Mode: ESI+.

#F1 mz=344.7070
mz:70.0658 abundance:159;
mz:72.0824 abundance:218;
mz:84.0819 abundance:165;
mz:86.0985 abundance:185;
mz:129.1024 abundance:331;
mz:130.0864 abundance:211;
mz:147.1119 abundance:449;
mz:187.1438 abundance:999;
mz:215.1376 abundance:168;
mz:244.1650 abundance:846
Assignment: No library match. No formula scored well. Low-mass fragments fit 130.0864 C6H12NO2+, 70.0658 C4H8N+. RT = 170 s

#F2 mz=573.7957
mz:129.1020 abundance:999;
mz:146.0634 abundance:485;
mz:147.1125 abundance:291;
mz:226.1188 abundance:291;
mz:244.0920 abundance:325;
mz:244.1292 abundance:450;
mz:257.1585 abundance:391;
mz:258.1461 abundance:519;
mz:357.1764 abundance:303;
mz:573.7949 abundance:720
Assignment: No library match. No formula scored well. Low-mass fragments fit 147.1125 C6H15N2O2+. RT = 170 s

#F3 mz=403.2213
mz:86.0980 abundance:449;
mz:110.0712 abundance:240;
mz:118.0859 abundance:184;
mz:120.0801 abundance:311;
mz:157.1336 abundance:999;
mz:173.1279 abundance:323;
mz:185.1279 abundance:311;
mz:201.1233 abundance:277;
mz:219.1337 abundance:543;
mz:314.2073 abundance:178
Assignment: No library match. No formula scored well. Low-mass fragments fit 157.1336 C8H17N2O+, 118.0859 C5H12NO2+, 110.0712 C5H8N3+. RT = 171 s

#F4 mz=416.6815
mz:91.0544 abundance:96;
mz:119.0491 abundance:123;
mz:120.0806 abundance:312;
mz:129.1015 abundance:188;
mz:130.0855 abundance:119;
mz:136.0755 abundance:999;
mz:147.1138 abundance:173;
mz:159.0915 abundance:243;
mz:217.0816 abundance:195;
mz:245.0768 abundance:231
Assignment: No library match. No formula scored well. Low-mass fragments fit 159.0915 C10H11N2+, 91.0544 C7H7+. RT = 172 s

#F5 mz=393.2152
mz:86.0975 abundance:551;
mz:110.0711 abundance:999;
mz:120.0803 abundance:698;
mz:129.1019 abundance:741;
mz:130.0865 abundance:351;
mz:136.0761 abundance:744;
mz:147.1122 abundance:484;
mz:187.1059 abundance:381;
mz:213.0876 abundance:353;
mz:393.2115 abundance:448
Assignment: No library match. No formula scored well. Low-mass fragments fit 147.1122 C6H15N2O2+, 136.0761 C8H10NO+, 130.0865 C6H12NO2+, 110.0711 C5H8N3+. RT = 172 s

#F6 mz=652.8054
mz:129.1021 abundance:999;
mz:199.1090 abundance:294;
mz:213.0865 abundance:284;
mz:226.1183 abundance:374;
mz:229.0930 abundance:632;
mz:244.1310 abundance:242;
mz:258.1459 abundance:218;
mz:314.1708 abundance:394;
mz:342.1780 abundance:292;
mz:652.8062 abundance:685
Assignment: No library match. No formula scored well. RT = 174 s

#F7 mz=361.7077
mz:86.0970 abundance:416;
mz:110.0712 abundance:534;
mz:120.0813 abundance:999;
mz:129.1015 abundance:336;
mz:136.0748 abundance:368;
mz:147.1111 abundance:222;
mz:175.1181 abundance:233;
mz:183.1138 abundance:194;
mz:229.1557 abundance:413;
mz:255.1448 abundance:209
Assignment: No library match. No formula scored well. Low-mass fragments fit 110.0712 C5H8N3+, 86.0970 C5H12N+. RT = 174 s

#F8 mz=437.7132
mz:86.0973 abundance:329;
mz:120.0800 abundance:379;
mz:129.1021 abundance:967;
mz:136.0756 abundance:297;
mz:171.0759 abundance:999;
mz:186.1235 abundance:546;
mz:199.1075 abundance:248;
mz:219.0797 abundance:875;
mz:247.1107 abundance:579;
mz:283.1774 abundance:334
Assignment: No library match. No formula scored well. Low-mass fragments fit 171.0759 C7H11N2O3+. RT = 175 s

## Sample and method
Organism: Mus musculus
Instrument: impact
Preparation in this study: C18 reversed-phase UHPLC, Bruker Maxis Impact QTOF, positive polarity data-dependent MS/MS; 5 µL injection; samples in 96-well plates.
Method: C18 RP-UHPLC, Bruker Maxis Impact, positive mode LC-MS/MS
Keywords: GNPS, Metabolomics, mus musculus
Repository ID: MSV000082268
